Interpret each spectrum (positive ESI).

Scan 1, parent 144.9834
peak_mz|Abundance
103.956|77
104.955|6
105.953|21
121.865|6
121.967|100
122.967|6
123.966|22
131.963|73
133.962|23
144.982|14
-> Likely inorganic or metal-containing ion. Confidence 0.80. Retention 750 s.

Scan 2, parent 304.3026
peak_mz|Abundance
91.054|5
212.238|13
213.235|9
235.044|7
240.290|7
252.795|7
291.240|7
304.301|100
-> [M]+ of C21H38N; a weak lead is Benzododecinium, CCCCCCCCCCCC[N+](C)(C)Cc1ccccc1 or something close to it. Retention 716 s.

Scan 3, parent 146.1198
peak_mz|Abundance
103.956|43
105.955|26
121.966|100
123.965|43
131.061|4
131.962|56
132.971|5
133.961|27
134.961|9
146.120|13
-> Likely inorganic or metal-containing ion. Confidence 0.80. Retention 792 s.

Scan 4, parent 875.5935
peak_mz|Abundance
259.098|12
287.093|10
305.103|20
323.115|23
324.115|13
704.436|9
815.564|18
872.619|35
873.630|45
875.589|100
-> Best ion formula, uncertain: C48H84NaO12+. Confidence 0.57. Retention 728 s.

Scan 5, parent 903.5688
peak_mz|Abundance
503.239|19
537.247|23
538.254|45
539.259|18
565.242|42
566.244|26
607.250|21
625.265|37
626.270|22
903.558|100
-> Best ion formula, uncertain: C55H75N4O7+. Confidence 0.54. Retention 800 s.
Ranked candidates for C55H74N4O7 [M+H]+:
  26% C=Cc1c(C)c2cc3nc(c4c5nc(cc6[nH]c(cc1[nH]2)c(C)c6CC)C(C)=C5C(=O)OC4(O)C(=O)OC)C(CCC(=O)OCC=C(C)CCCC(C)CCCC(C)CCCC(C)C)C3C
  13% CCC1=C(C)C2=NC1=CC1=C(C)C3=C(O)C(O)(C(=O)OC)C(=C4NC(=CC5=NC(=C2)C(C(C)=O)=C5C)C(C)C4CCC(=O)OCC=C(C)CCCC(C)CCCC(C)CCCC(C)C)C3=N1
  61% other

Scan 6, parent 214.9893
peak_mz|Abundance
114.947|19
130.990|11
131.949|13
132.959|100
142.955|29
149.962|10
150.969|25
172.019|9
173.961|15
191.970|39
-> Likely inorganic or metal-containing ion. Confidence 0.80. Retention 882 s.

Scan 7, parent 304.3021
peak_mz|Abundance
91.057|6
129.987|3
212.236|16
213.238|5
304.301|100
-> Best ion formula, uncertain: C21H38N+. A better scan would help confirm this. Confidence 0.86. Retention 809 s.

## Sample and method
Organism or sample type: Cyanobacteria
Acquired on: maXis
Preparation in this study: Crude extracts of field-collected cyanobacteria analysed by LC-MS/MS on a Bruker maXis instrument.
Run details: method: maXis LC-MS/MS; material: field-collected marine cyanobacteria crude extract
Dataset: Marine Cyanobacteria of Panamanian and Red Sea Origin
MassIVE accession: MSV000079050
